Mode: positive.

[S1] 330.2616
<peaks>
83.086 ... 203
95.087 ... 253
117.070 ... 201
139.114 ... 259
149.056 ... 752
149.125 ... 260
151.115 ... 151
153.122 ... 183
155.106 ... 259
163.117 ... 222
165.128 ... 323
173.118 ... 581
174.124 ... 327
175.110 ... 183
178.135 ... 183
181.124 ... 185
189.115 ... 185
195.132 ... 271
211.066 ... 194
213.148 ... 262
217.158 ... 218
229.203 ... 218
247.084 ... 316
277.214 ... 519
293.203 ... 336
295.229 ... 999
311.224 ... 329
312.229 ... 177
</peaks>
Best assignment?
Peaks explained: 295.229 C18H31O3+, 173.118 C9H17O3+. Ion formula probably C18H36NO4+. Estimated probability 0.81. tR 5.3 min.

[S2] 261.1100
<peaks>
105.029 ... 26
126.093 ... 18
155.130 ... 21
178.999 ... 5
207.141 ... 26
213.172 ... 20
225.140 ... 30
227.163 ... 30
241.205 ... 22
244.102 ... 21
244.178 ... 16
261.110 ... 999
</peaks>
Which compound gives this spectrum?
Ion formula C13H18NaO4+; adduct and structure open. Another ion of the same compound would help confirm this. tR 5.5 min.

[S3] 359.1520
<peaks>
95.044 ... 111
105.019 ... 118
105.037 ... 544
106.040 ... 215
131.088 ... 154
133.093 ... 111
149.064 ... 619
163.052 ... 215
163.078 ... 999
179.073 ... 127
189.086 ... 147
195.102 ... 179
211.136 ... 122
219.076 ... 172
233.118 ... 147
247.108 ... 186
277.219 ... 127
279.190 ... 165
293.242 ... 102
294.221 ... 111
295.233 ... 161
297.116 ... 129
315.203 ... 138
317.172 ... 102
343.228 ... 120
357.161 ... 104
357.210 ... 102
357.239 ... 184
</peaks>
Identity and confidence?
Ion formula probably C20H23O6+. This scan alone may not settle the call. Some main peaks are unassigned, so the spectrum may be mixed. tR 5.5 min.

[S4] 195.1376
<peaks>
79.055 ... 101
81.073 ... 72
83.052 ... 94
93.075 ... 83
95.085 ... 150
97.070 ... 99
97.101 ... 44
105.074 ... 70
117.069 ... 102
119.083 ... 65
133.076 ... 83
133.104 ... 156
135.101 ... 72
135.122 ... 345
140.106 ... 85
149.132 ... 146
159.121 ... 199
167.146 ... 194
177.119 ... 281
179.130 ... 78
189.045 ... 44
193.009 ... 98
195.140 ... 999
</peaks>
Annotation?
Neutral losses: CH2O2 to 149.132. Ion formula C12H19O2+; adduct and structure open. tR 5.3 min.

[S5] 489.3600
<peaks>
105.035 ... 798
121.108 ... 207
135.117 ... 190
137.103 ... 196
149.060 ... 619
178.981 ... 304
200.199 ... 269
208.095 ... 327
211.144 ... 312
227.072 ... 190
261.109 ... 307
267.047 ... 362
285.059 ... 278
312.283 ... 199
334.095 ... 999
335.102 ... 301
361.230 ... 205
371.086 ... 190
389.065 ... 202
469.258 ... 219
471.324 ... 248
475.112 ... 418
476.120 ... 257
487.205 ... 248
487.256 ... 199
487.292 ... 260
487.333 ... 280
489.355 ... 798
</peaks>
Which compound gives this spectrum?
Ion formula probably C30H49O5+. This scan alone may not settle the call. Some main peaks are unassigned, so the spectrum may be mixed. tR 5.4 min.

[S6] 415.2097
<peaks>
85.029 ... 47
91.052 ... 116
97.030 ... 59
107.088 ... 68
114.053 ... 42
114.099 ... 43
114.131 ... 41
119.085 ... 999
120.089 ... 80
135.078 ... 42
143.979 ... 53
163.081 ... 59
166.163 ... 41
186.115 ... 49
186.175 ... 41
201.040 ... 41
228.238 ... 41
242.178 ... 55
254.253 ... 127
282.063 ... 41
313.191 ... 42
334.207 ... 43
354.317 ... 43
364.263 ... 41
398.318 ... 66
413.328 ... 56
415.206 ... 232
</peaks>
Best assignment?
Peaks explained: 201.040 C8H9O6+, 119.085 C9H11+, 97.030 C5H5O2+, 85.029 C4H5O2+. Ion formula probably C24H31O6+. Estimated probability 0.66. tR 5.2 min.

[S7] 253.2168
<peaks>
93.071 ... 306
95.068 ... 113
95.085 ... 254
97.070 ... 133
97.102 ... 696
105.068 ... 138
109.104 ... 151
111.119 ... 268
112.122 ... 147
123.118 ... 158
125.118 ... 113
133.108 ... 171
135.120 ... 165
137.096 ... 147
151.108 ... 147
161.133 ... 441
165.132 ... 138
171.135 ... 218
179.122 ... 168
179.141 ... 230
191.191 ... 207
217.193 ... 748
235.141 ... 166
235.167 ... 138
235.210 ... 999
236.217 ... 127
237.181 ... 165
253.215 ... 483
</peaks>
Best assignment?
Ion formula probably C16H29O2+. tR 5.6 min.

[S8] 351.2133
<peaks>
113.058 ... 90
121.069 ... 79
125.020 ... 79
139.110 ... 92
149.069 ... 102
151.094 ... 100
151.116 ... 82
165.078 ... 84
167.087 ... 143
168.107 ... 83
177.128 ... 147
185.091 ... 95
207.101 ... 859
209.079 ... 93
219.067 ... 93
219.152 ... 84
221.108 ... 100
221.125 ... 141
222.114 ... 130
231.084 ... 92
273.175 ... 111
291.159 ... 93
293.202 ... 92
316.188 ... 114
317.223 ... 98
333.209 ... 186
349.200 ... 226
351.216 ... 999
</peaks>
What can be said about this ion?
Ion formula probably C20H31O5+. This scan alone may not settle the call. tR 5.4 min.

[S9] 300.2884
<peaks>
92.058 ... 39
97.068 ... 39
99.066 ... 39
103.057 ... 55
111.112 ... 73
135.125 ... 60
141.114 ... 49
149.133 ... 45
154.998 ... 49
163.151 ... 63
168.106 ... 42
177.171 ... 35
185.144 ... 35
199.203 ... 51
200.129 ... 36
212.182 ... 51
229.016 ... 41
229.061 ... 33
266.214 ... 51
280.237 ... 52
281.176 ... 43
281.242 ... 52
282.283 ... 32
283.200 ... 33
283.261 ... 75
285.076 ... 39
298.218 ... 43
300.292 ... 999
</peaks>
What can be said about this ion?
Neutral losses: NH3 to 283.261. Ion formula C18H38NO2+; adduct and structure open. tR 5.2 min.

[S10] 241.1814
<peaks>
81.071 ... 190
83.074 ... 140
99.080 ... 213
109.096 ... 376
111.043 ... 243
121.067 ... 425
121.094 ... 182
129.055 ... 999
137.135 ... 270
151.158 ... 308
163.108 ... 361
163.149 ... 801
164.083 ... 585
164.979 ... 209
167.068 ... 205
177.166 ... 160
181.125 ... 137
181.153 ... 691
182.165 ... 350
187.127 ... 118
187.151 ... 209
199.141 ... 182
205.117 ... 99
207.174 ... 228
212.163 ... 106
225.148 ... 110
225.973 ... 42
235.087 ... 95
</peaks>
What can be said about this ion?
Neutral losses: 3 H2O to 187.151, CH2O2 + H2O to 177.166. Ion formula probably C14H25O3+. This scan alone may not settle the call. Some main peaks are unassigned, so the spectrum may be mixed. tR 5.5 min.

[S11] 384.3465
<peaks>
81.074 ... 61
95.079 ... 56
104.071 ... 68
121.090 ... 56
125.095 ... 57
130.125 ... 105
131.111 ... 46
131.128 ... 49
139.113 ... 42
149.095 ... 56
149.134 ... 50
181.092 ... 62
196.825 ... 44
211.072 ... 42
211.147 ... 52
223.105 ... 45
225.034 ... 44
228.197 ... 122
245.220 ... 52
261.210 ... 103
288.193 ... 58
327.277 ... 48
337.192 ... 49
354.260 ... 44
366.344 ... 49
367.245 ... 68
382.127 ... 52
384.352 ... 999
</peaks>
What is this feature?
Ion formula probably C23H46NO3+. This scan alone may not settle the call. tR 5.2 min.

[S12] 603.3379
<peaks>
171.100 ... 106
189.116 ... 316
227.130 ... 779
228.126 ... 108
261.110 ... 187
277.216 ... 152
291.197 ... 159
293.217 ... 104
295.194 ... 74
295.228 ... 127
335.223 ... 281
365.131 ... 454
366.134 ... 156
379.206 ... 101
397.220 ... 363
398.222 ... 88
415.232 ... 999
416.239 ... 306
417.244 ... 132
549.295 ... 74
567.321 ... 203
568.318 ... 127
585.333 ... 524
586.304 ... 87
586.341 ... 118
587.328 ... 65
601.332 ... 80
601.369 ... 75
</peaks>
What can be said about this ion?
Neutral losses: H2O to 585.333, 2 H2O to 567.321. Ion formula probably C30H51O12+. tR 5.2 min.

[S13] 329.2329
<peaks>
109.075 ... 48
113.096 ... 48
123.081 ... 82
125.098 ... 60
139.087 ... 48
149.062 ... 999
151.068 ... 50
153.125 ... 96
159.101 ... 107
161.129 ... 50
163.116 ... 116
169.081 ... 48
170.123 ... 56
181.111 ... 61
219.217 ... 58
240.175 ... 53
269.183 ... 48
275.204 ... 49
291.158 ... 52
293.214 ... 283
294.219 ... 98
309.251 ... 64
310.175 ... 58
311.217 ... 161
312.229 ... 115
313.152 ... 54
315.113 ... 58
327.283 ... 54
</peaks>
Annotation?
Neutral losses: 2 H2O to 293.214. Ion formula probably C18H33O5+. This scan alone may not settle the call. Some main peaks are unassigned, so the spectrum may be mixed. tR 5.4 min.

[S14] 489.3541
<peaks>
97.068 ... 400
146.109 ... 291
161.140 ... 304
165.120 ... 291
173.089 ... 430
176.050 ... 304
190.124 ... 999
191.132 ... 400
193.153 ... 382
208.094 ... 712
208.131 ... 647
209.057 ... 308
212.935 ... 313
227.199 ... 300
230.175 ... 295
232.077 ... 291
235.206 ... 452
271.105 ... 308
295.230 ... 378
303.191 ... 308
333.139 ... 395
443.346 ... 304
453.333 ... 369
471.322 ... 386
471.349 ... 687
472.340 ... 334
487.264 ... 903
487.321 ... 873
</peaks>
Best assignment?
Neutral losses: 2 H2O to 453.333. Ion formula probably C30H49O5+. This scan alone may not settle the call. Some main peaks are unassigned, so the spectrum may be mixed. tR 5.4 min.

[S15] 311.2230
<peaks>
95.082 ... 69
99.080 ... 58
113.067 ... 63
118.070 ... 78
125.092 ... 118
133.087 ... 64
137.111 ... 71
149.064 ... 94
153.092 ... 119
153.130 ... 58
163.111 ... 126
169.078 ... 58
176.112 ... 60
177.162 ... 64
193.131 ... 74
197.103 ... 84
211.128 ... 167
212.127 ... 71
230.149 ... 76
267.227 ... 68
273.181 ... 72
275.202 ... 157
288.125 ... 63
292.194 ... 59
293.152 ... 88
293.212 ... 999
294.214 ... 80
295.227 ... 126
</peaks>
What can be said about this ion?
Neutral losses: H2O to 293.212, 2 H2O to 275.202. C18H31O4+; most likely C18H30O4 as [M+H]+. No structure assigned. Estimated probability 0.84. tR 5.5 min.

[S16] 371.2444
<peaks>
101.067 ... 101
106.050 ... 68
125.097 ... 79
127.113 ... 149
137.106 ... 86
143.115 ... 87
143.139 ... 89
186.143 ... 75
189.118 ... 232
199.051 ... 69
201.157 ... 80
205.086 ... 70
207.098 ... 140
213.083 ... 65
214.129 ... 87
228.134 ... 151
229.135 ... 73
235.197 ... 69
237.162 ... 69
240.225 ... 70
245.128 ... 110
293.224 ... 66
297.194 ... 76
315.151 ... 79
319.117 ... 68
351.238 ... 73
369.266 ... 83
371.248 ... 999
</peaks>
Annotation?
Neutral losses: HF to 351.238. By mass alone: 127.113 C8H15O+. No confident formula. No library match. tR 5.5 min.

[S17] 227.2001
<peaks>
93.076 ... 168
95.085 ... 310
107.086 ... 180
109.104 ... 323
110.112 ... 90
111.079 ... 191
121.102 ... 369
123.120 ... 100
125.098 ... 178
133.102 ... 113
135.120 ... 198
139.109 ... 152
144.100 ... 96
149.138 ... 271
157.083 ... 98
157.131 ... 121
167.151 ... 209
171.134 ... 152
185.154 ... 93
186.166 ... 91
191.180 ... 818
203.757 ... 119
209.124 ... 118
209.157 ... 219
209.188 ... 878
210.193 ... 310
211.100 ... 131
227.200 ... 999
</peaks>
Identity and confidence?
Neutral losses: 2 H2O to 191.180, C3H6 to 185.154. Ion formula C14H27O2+; adduct and structure open. tR 5.3 min.

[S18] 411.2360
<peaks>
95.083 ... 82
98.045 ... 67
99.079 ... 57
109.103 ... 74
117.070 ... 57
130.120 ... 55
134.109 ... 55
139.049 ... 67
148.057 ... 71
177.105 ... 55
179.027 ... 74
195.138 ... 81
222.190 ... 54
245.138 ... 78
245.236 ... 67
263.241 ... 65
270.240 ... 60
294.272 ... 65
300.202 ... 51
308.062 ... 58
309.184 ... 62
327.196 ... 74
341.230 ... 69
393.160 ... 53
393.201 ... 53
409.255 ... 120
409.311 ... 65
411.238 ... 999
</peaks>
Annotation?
Ion formula C20H36NaO7+; adduct and structure open. Another ion of the same compound would help confirm this. tR 5.5 min.

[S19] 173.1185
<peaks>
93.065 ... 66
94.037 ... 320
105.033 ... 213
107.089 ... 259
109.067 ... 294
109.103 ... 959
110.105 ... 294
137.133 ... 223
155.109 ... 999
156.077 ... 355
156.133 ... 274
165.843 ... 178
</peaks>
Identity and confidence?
Neutral losses: H2O to 155.109, CH2O2 + H2O to 109.103. By mass alone: 109.103 C8H13+. No confident formula. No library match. tR 5.3 min.

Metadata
Sample origin: Homo sapiens
Acquired on: maXis
Sample metadata: method: reverse phase C18, positive ESI, maXis II; treatment: decomposition of donor body outdoors; extract: 80% methanol; material: skin swab; clinical group: deceased
Data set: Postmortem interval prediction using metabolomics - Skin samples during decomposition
